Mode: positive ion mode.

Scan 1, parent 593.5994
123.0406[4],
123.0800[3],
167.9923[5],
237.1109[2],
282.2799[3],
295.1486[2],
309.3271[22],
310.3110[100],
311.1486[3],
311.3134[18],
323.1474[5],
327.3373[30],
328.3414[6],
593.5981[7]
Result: The ion is C38H77N2O2+. This scan alone may not settle the call. Retention 683 s.

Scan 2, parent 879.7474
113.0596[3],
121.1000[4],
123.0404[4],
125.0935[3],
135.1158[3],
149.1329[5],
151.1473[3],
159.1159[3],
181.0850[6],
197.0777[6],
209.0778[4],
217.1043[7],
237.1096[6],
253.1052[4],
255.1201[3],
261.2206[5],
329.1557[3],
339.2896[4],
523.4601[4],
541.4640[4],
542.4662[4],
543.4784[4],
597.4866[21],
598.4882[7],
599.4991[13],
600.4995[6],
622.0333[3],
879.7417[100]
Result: Best ion formula, uncertain: C57H99O6+. This scan alone may not settle the call. Retention 687 s.

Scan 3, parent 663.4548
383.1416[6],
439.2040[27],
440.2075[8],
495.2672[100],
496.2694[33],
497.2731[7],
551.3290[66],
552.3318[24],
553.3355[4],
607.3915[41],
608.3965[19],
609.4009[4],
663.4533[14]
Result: The ion is C42H64O4P+. Retention 689 s.

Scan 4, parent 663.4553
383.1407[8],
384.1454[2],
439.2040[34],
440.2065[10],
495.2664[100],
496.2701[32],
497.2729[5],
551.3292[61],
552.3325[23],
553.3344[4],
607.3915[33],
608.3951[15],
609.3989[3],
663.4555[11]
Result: The ion is C42H64O4P+. Retention 690 s.

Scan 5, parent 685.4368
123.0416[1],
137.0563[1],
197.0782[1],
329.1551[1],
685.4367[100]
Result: Best ion formula, uncertain: C42H63NaO4P+. Another ion of the same compound would help confirm this. Retention 690 s.

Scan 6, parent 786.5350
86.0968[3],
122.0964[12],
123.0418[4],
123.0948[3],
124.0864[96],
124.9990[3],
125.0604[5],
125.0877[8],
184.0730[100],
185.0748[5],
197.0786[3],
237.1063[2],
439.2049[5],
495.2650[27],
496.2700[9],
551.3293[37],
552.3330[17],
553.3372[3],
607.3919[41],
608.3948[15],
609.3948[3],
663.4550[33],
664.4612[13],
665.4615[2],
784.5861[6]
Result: By mass alone: 124.0864 C6H10N3+, 122.0964 C8H12N+. Formula: undetermined. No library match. Retention 694 s.

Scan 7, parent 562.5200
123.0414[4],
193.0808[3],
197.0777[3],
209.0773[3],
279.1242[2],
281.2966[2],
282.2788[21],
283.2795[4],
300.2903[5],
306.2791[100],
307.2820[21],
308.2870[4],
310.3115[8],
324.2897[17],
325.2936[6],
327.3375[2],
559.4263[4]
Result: C36H68NO3+; most likely C36H67NO3 as [M+H]+. No structure assigned. Retention 696 s.

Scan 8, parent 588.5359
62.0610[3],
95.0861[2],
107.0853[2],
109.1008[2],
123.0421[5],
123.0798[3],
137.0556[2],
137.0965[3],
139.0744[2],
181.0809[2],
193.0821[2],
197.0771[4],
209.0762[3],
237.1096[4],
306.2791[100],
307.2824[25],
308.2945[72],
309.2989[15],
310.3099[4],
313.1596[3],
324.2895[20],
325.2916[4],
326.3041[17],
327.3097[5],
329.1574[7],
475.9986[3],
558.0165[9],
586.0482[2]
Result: C38H70NO3+; most likely C38H69NO3 as [M+H]+. No structure assigned. Retention 700 s.

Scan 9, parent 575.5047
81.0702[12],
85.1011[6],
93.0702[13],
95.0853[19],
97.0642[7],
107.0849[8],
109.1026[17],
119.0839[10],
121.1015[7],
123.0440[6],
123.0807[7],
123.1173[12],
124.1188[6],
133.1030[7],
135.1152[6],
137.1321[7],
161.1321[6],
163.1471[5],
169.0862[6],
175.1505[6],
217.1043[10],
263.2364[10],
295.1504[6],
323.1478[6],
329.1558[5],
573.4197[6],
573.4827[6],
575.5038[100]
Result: Best ion formula, uncertain: C37H67O4+. Retention 703 s.

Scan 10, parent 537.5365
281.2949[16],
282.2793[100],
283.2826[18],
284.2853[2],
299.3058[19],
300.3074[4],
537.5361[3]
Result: The ion is C34H69N2O2+. Retention 705 s.

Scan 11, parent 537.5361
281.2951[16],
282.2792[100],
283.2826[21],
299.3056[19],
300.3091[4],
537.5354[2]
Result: The ion is C34H69N2O2+. Retention 707 s.

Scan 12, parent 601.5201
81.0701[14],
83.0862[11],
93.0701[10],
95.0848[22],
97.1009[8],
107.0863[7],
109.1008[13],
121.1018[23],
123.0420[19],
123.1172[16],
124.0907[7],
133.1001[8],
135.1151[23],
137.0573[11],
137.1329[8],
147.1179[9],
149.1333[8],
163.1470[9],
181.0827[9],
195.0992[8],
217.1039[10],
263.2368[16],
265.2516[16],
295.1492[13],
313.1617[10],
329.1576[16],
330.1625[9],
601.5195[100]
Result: Best ion formula, uncertain: C39H69O4+. Retention 707 s.

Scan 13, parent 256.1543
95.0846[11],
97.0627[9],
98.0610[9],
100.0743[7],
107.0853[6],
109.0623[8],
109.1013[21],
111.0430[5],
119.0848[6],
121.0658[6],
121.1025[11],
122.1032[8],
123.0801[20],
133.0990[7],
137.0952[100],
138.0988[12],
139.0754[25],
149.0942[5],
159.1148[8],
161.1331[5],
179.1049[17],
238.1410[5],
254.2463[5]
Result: The ion is C13H22NO4+. This scan alone may not settle the call. Retention 709 s.
Fragment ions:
- 179.1049: C11H15O2+ loss of C2H7NO2
- 139.0754: C8H11O2+ loss of C5H11NO2
- 137.0952: C9H13O+ loss of C4H9NO3
- 123.0801: C8H11O+ loss of C5H11NO3
- 119.0848: C9H11+ loss of C4H11NO4
- 111.0430: C6H7O2+ loss of C7H15NO2
- 109.1013: C8H13+ loss of C5H9NO4
- 107.0853: C8H11+ loss of C5H11NO4
- 100.0743: C5H10NO+ loss of C8H12O3
- 95.0846: C7H11+ loss of C6H11NO4

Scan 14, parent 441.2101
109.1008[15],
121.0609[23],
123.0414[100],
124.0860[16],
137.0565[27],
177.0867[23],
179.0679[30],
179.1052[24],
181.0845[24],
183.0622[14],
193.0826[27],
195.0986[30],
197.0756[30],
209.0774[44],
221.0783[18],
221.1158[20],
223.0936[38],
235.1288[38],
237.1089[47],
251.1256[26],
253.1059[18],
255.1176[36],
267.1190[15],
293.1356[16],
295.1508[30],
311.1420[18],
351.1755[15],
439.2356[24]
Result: Losses from the precursor: C6H10O4 to 295.1508. By mass alone: 124.0860 C6H10N3+, 109.1008 C8H13+. Formula: undetermined. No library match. Retention 723 s.

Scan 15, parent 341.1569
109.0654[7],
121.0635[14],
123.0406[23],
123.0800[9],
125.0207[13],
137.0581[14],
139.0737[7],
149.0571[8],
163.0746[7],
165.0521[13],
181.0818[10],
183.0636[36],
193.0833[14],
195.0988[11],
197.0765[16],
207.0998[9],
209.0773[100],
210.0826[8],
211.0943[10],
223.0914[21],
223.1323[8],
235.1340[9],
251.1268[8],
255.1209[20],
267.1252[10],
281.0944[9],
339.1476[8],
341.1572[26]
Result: Best ion formula, uncertain: C15H26NaO7+. Another ion of the same compound would help confirm this. Retention 753 s.
Fragment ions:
- 341.1572: C15H26NaO7+ (precursor)
- 255.1209: C13H19O5+ loss of C2H7NaO2
- 251.1268: C14H19O4+ loss of CH7NaO3
- 223.1323: C13H19O3+ loss of C2H7NaO4
- 209.0773: C9H14NaO4+ loss of C6H12O3
- 207.0998: C12H15O3+ loss of C3H11NaO4
- 195.0988: C9H16NaO3+ loss of C6H10O4
- 193.0833: C9H14NaO3+ loss of C6H12O4
- 183.0636: C9H11O4+ loss of C6H15NaO3
- 181.0818: C8H14NaO3+ loss of C7H12O4
- 165.0521: C7H10NaO3+ loss of C8H16O4
- 163.0746: C10H11O2+ loss of C5H15NaO5
- 149.0571: C7H10NaO2+ loss of C8H16O5
- 125.0207: C4H6NaO3+
- 123.0800: C8H11O+
- 121.0635: C8H9O+

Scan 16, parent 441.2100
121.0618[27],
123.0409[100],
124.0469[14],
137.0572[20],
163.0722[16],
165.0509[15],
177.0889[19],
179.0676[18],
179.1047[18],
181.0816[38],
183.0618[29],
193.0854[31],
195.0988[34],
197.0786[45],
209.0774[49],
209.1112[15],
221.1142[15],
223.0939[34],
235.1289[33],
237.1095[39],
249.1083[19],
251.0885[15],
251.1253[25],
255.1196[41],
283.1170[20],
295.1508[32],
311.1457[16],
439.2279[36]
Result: C20H34NaO9+; most likely C20H34O9 as [M+Na]+. No structure assigned. This scan alone may not settle the call. Retention 758 s.
Fragment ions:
- 311.1457: C14H24NaO6+ loss of C6H10O3
- 295.1508: C14H24NaO5+ loss of C6H10O4
- 283.1170: C14H19O6+ loss of C6H15NaO3
- 255.1196: C11H20NaO5+ loss of C9H14O4
- 251.1253: C12H20NaO4+ loss of C8H14O5
- 251.0885: C11H16NaO5+ loss of C9H18O4
- 249.1083: C12H18NaO4+ loss of C8H16O5
- 237.1095: C11H18NaO4+
- 235.1289: C12H20NaO3+
- 223.0939: C10H16NaO4+
- 221.1142: C11H18NaO3+
- 209.0774: C9H14NaO4+
- 197.0786: C8H14NaO4+
- 195.0988: C9H16NaO3+
- 193.0854: C11H13O3+
- 183.0618: C7H12NaO4+
- 179.0676: C8H12NaO3+
- 165.0509: C7H10NaO3+
- 163.0722: C8H12NaO2+
- 137.0572: C6H10NaO2+
- 121.0618: C6H10NaO+

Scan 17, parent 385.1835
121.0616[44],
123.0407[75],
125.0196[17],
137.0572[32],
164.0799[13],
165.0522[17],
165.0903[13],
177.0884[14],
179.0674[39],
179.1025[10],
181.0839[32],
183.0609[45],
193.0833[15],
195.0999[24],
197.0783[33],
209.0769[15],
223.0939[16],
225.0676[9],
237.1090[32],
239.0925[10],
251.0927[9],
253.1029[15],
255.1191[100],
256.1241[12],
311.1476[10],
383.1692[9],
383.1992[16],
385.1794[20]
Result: Best ion formula, uncertain: C17H30NaO8+. Retention 759 s.
Fragment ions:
- 385.1794: C17H30NaO8+ (precursor)
- 311.1476: C16H23O6+ loss of CH7NaO2
- 255.1191: C11H20NaO5+ loss of C6H10O3
- 253.1029: C11H18NaO5+ loss of C6H12O3
- 237.1090: C11H18NaO4+ loss of C6H12O4
- 223.0939: C10H16NaO4+ loss of C7H14O4
- 209.0769: C9H14NaO4+ loss of C8H16O4
- 197.0783: C8H14NaO4+ loss of C9H16O4
- 195.0999: C11H15O3+ loss of C6H15NaO5
- 193.0833: C9H14NaO3+ loss of C8H16O5
- 179.1025: C9H16NaO2+
- 179.0674: C8H12NaO3+
- 177.0884: C9H14NaO2+
- 165.0903: C10H13O2+
- 165.0522: C7H10NaO3+
- 137.0572: C6H10NaO2+
- 125.0196: C4H6NaO3+
- 121.0616: C6H10NaO+

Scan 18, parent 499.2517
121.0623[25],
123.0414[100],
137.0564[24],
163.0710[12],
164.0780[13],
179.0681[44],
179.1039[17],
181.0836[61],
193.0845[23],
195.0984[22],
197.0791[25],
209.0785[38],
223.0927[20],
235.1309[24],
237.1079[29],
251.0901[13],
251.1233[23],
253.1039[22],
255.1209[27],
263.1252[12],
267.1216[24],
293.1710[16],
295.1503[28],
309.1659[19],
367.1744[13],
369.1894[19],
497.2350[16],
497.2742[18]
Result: Best ion formula, uncertain: C23H40NaO10+. Another ion of the same compound would help confirm this. Retention 760 s.
Fragment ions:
- 369.1894: C19H29O7+ loss of C4H11NaO3
- 309.1659: C15H26NaO5+ loss of C8H14O5
- 295.1503: C14H24NaO5+
- 293.1710: C15H26NaO4+
- 267.1216: C14H19O5+
- 263.1252: C13H20NaO4+
- 255.1209: C13H19O5+
- 253.1039: C11H18NaO5+
- 251.0901: C13H15O5+
- 237.1079: C11H18NaO4+
- 223.0927: C10H16NaO4+
- 209.0785: C9H14NaO4+
- 197.0791: C10H13O4+
- 195.0984: C9H16NaO3+
- 193.0845: C11H13O3+
- 181.0836: C8H14NaO3+
- 179.1039: C9H16NaO2+
- 179.0681: C8H12NaO3+
- 137.0564: C6H10NaO2+
- 121.0623: C6H10NaO+

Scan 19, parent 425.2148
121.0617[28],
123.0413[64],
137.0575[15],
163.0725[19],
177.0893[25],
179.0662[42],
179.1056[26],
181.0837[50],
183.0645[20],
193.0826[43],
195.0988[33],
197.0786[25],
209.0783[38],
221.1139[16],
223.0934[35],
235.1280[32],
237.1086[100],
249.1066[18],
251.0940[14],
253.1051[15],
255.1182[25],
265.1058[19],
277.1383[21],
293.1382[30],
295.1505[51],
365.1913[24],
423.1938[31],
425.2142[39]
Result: C20H34NaO8+; most likely C20H34O8 as [M+Na]+. No structure assigned. Retention 761 s.
Fragment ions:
- 425.2142: C20H34NaO8+ (precursor)
- 365.1913: C18H30NaO6+ loss of C2H4O2
- 295.1505: C14H24NaO5+ loss of C6H10O3
- 253.1051: C13H17O5+ loss of C7H17NaO3
- 237.1086: C11H18NaO4+ loss of C9H16O4
- 223.0934: C10H16NaO4+
- 221.1139: C11H18NaO3+
- 209.0783: C9H14NaO4+
- 197.0786: C8H14NaO4+
- 195.0988: C9H16NaO3+
- 193.0826: C9H14NaO3+
- 183.0645: C9H11O4+
- 181.0837: C8H14NaO3+
- 179.1056: C11H15O2+
- 179.0662: C8H12NaO3+
- 177.0893: C11H13O2+
- 163.0725: C8H12NaO2+
- 137.0575: C6H10NaO2+
- 121.0617: C6H10NaO+

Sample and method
Source given for the study: food metagenome
MS platform: maXis
Preparation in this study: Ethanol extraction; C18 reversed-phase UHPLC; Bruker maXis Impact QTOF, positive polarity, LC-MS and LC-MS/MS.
This injection: extract: ethanol; setting: Amazon food; method: C18 RP-UHPLC, maXis Impact, positive mode; material: food; food: Traditional cake
Study: UrbanizationGradient Foods
